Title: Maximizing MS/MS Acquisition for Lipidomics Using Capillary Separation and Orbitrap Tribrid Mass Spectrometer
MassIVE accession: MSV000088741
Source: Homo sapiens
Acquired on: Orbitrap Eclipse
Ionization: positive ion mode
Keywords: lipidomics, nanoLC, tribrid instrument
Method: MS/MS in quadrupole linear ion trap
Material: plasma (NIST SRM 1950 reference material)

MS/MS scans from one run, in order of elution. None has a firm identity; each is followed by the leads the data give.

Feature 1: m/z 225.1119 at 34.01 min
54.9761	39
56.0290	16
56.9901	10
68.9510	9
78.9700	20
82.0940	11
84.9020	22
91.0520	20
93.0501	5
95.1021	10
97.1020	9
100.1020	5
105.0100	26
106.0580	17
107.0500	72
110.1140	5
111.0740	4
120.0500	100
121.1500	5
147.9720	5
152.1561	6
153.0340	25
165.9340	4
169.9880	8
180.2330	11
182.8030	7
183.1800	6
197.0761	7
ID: Ion formula C12H17O4+; adduct and structure open. This scan alone may not settle the call. Some main peaks are unassigned, so the spectrum may be mixed.

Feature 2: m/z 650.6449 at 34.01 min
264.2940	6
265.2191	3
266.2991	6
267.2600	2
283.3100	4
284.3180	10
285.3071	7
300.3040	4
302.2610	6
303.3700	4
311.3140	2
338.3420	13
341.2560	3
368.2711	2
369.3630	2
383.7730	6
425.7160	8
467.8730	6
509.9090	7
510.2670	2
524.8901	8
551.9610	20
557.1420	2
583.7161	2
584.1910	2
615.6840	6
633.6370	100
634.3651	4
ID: Tentative composition C42H84NO3+.

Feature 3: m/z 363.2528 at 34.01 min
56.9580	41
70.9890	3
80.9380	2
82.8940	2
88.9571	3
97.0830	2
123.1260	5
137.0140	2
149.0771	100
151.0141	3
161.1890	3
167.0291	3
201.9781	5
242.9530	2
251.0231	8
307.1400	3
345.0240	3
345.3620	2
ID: Ion formula C22H35O4+; adduct and structure open. This scan alone may not settle the call. Some main peaks are unassigned, so the spectrum may be mixed.

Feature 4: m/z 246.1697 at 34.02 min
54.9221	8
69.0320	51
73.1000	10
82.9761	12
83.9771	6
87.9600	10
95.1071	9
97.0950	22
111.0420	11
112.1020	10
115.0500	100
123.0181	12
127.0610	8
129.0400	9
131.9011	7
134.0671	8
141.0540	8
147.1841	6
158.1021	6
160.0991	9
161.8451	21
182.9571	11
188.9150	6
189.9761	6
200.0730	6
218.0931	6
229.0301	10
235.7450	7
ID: No confident formula. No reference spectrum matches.

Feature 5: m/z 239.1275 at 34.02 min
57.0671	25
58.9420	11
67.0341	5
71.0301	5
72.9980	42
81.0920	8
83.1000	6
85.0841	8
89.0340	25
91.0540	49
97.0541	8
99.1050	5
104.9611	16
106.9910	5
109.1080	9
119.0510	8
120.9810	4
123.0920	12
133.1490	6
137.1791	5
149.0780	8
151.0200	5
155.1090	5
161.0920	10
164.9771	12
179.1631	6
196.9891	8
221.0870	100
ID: No confident formula. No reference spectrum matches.

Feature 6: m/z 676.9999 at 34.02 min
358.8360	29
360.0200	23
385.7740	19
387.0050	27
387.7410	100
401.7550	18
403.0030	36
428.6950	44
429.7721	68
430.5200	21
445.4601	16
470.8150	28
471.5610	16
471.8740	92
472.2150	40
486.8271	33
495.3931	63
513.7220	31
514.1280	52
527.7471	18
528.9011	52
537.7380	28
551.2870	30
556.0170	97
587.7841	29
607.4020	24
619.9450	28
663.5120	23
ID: Likely inorganic or metal-containing ion. This scan alone may not settle the call. Confidence 0.78.

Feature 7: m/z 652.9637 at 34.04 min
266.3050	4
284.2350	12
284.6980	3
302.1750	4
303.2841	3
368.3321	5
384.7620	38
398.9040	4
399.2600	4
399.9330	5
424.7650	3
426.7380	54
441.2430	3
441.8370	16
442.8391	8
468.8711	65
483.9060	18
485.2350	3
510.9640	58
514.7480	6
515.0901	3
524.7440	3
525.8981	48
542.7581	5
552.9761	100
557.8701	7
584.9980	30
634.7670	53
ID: Likely inorganic or metal-containing ion. Confidence 0.65.

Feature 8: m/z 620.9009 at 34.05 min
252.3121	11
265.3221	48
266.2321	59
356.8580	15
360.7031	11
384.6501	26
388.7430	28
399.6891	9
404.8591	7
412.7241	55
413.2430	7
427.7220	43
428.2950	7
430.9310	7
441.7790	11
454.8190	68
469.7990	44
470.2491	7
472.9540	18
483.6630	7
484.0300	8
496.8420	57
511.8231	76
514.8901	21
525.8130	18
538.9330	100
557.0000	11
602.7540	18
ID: Likely inorganic or metal-containing ion. Confidence 0.65.

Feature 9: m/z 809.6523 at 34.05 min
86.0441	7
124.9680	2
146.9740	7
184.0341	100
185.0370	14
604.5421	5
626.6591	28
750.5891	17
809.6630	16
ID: Tentative composition C47H90N2O6P+. This scan alone may not settle the call. Some main peaks are unassigned, so the spectrum may be mixed.

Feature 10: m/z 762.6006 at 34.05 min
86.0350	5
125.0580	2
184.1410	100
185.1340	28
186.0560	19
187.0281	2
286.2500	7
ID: Tentative composition C42H85NO8P+. This scan alone may not settle the call. Some main peaks are unassigned, so the spectrum may be mixed.

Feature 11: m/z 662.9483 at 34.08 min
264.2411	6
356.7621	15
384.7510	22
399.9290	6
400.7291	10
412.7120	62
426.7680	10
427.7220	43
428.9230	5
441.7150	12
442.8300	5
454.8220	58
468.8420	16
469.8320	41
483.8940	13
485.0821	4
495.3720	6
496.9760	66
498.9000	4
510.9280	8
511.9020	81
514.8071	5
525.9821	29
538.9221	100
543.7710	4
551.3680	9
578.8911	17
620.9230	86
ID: Likely inorganic or metal-containing ion. Confidence 0.65.

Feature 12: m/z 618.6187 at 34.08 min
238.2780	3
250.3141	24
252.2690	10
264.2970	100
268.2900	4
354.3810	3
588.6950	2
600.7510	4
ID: Tentative composition C41H80NO2+. Some main peaks are unassigned, so the spectrum may be mixed.

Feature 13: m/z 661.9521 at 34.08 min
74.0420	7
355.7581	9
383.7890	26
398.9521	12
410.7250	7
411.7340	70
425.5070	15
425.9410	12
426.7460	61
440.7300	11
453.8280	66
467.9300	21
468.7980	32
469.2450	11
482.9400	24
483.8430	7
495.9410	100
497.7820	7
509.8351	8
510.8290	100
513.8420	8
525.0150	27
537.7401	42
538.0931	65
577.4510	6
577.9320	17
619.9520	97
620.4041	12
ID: Likely inorganic or metal-containing ion. Confidence 0.65.

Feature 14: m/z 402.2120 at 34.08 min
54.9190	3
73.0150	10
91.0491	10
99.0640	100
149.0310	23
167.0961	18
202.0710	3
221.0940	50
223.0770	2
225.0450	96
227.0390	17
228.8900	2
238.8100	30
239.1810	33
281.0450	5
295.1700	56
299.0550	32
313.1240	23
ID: Likely siloxane background ion. This scan alone may not settle the call. Confidence 0.93.

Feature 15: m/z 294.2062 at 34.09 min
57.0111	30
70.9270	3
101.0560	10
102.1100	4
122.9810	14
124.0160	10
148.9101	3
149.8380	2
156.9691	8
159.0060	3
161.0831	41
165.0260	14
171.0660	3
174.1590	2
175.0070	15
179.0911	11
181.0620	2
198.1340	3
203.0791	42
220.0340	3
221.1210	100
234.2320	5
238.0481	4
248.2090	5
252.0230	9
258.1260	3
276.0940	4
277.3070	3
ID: C17H28NO3+; most likely C17H27NO3 as [M+H]+. No structure assigned. Some main peaks are unassigned, so the spectrum may be mixed.

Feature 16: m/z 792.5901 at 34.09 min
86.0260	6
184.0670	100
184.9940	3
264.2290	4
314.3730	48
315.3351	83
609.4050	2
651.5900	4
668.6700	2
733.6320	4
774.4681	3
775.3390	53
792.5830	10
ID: Tentative composition C46H83NO7P+. Some main peaks are unassigned, so the spectrum may be mixed.

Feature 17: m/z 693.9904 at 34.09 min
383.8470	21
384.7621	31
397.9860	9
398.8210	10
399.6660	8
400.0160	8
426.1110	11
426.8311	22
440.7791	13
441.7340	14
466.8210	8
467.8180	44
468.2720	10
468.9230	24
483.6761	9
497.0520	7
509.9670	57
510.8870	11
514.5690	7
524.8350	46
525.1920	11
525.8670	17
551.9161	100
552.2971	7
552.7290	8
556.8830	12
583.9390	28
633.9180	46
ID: Likely inorganic or metal-containing ion. Confidence 0.65.

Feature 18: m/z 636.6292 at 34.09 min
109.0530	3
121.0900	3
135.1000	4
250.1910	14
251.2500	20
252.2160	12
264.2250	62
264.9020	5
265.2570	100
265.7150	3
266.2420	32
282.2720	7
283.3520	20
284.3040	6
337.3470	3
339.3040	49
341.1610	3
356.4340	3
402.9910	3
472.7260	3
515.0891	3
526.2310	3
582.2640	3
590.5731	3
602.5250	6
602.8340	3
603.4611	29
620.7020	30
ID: Tentative composition C41H82NO3+. Some main peaks are unassigned, so the spectrum may be mixed.

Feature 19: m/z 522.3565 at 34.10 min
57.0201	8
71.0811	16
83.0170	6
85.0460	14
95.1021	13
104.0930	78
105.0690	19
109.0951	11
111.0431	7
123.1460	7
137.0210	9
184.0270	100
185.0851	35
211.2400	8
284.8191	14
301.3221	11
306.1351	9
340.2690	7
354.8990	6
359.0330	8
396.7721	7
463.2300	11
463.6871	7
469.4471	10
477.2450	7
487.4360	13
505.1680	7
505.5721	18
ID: Tentative composition C26H53NO7P+. This scan alone may not settle the call.
